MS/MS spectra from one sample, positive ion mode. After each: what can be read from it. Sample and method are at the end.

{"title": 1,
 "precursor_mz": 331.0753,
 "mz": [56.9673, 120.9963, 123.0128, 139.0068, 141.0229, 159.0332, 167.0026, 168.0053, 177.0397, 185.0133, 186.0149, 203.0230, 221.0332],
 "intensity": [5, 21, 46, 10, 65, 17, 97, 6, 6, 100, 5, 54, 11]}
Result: Reads as metal adduct ion. Eluted at 2.2 min.

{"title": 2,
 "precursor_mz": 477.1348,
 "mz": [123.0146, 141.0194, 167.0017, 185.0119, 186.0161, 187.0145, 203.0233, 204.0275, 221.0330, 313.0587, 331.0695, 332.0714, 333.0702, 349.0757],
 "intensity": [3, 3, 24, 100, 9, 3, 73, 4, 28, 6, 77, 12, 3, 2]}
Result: Reads as metal adduct ion. Eluted at 2.2 min.

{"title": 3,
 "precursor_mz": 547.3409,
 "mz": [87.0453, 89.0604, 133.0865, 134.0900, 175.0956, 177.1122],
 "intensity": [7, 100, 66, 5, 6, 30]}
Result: Likely dodecaethylene glycol, OCCOCCOCCOCCOCCOCCOCCOCCOCCOCCOCCOCCO (C24H50O13, [M+H]+). Eluted at 3.5 min.
Fragment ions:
  87.0453 C4H7O2+
  89.0604 C4H9O2+ (*CCOCCO)
  175.0956 C8H15O4+
Ranked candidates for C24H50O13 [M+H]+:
  84% dodecaethylene glycol, OCCOCCOCCOCCOCCOCCOCCOCCOCCOCCOCCOCCO
  16% not listed

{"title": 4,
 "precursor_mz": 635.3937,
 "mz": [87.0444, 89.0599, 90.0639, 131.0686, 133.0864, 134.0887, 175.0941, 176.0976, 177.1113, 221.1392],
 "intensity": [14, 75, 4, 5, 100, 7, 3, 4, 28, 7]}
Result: Likely HO-PEG14-OH, OCCOCCOCCOCCOCCOCCOCCOCCOCCOCCOCCOCCOCCOCCO (C28H58O15, [M+H]+). Eluted at 3.7 min.
Fragment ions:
  87.0444 C4H7O2+
  89.0599 C4H9O2+ (*CCOCCO)
Ranked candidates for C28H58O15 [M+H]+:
  82% HO-PEG14-OH, OCCOCCOCCOCCOCCOCCOCCOCCOCCOCCOCCOCCOCCOCCO
  18% not listed

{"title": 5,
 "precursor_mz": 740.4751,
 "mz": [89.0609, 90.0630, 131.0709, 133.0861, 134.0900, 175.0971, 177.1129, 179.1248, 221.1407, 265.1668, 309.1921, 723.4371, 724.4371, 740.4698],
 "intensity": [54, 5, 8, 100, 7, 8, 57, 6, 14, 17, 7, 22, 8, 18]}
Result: Tentatively HO-PEG16-OH, OCCOCCOCCOCCOCCOCCOCCOCCOCCOCCOCCOCCOCCOCCOCCOCCO (C32H66O17, [M+NH4]+). Eluted at 3.8 min.
Fragment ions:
  89.0609 C4H9O2+
  175.0971 C8H15O4+
  309.1921 C14H29O7+
  723.4371 C32H67O17+
  724.4371 C31H66NO17+
  740.4698 C32H70NO17+ (precursor)
Ranked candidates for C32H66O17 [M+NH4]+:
  68% HO-PEG16-OH, OCCOCCOCCOCCOCCOCCOCCOCCOCCOCCOCCOCCOCCOCCOCCOCCO
  32% not listed

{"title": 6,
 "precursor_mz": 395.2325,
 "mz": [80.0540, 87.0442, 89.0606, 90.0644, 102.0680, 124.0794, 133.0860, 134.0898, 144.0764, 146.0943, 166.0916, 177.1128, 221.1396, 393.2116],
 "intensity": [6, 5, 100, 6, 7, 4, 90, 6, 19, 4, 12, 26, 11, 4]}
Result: Probably not a sample metabolite as such: magnesium adduct ion, MgC18H33N3O5+. Eluted at 3.8 min.

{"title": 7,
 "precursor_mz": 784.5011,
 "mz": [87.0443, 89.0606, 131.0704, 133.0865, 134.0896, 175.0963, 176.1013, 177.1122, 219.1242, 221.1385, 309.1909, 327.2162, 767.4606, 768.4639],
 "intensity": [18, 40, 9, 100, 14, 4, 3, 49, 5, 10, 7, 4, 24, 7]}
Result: Likely HO-PEG17-OH, OCCOCCOCCOCCOCCOCCOCCOCCOCCOCCOCCOCCOCCOCCOCCOCCOCCO (C34H70O18, [M+NH4]+). Class: Organooxygen compounds. Eluted at 3.8 min.
Fragment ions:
  87.0443 C4H7O2+
  89.0606 C4H9O2+ (*CCOCCO)
  175.0963 C8H15O4+
  219.1242 C10H19O5+
  309.1909 C14H29O7+ (*CCOCCOCCOCCOCCOCCOCCO)
  327.2162 C18H31O5+
  767.4606 C34H71O18+
Ranked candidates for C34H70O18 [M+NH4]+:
  80% HO-PEG17-OH, OCCOCCOCCOCCOCCOCCOCCOCCOCCOCCOCCOCCOCCOCCOCCOCCOCCO
  20% not listed

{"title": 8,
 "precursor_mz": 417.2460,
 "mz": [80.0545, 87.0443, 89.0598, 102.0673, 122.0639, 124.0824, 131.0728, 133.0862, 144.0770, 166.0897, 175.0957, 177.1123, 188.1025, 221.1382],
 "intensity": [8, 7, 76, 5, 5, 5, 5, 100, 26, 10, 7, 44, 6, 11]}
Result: Probably not a sample metabolite as such: magnesium adduct ion, MgC13H37N4O9+. Eluted at 3.9 min.

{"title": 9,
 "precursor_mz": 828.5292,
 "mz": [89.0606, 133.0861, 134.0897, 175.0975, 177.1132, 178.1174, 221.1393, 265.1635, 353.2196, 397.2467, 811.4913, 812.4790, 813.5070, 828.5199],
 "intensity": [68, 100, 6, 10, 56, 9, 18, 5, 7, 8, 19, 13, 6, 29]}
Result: Tentatively OCCOCCOCCOCCOCCOCCOCCOCCOCCOCCOCCOCCOCCOCCOCCOCCOCCOCCO (C36H74O19, [M+NH4]+). Eluted at 3.9 min.
Fragment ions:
  89.0606 C4H9O2+
  175.0975 C8H15O4+
  265.1635 C12H25O6+
  811.4913 C36H75O19+
  812.4790 C35H74NO19+
  828.5199 C36H78NO19+ (precursor)
Ranked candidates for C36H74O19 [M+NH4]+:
  64% OCCOCCOCCOCCOCCOCCOCCOCCOCCOCCOCCOCCOCCOCCOCCOCCOCCOCCO
  36% not listed

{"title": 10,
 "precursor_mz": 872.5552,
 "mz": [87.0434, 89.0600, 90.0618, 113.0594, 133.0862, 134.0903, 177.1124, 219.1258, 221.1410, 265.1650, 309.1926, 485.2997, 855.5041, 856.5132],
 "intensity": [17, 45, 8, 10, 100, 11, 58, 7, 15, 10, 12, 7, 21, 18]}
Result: Tentatively OCCOCCOCCOCCOCCOCCOCCOCCOCCOCCOCCOCCOCCOCCOCCOCCOCCOCCOCCO (C38H78O20, [M+NH4]+). Eluted at 3.9 min.
Fragment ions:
  87.0434 C4H7O2+
  89.0600 C4H9O2+
  113.0594 C6H9O2+
  265.1650 C12H25O6+
  309.1926 C14H29O7+
  856.5132 C37H78NO20+
Ranked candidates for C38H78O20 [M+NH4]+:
  67% OCCOCCOCCOCCOCCOCCOCCOCCOCCOCCOCCOCCOCCOCCOCCOCCOCCOCCOCCO
  33% not listed

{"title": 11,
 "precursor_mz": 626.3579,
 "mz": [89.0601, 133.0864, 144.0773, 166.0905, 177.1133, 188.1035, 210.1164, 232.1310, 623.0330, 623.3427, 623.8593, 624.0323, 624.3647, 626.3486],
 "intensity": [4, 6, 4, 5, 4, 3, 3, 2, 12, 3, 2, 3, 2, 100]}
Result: Ion formula probably C33H48N5O7+. Another ion of the same compound would help confirm this. Eluted at 4.2 min.

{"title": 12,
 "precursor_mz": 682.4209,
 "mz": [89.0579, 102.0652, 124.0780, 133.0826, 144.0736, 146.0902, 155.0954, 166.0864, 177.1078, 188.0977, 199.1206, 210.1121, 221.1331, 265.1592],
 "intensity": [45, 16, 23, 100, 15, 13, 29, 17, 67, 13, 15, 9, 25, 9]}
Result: Ion formula probably C29H64NO16+. The call may need more than this one scan. Much of the strong signal is not assigned to this ion. Eluted at 4.6 min.

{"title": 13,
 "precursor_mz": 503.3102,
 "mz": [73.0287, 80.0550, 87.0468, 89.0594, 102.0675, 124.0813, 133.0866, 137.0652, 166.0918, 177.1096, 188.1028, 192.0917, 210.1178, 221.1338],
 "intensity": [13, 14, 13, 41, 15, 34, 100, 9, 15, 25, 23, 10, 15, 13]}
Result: Likely undecaethylene glycol, OCCOCCOCCOCCOCCOCCOCCOCCOCCOCCOCCO (C22H46O12, [M+H]+). Eluted at 5.1 min.
Fragment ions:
  73.0287 C3H5O2+
  89.0594 C4H9O2+ (*CCOCCO)
Ranked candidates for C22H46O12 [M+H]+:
  82% undecaethylene glycol, OCCOCCOCCOCCOCCOCCOCCOCCOCCOCCOCCO
  18% not listed

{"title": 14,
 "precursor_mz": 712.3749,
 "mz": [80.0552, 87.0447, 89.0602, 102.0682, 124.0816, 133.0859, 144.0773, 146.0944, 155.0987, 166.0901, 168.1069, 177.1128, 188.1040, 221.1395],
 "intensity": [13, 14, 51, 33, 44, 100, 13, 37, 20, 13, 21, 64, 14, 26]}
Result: Ion formula probably C32H58NO16+. Eluted at 5.3 min.
Fragment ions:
  87.0447 C4H7O2+
  89.0602 C4H9O2+

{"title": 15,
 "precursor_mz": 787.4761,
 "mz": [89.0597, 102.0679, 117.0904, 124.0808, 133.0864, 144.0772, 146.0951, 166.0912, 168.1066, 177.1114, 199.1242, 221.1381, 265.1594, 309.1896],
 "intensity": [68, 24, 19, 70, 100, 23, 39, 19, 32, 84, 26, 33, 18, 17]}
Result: Ion formula probably C39H63N8O9+. The call may need more than this one scan. Eluted at 5.4 min.
Fragment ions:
  117.0904 C6H13O2+

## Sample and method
Source: Homo sapiens
Instrument: maXis
Clinical group: Crohn's disease
Material: feces
Study: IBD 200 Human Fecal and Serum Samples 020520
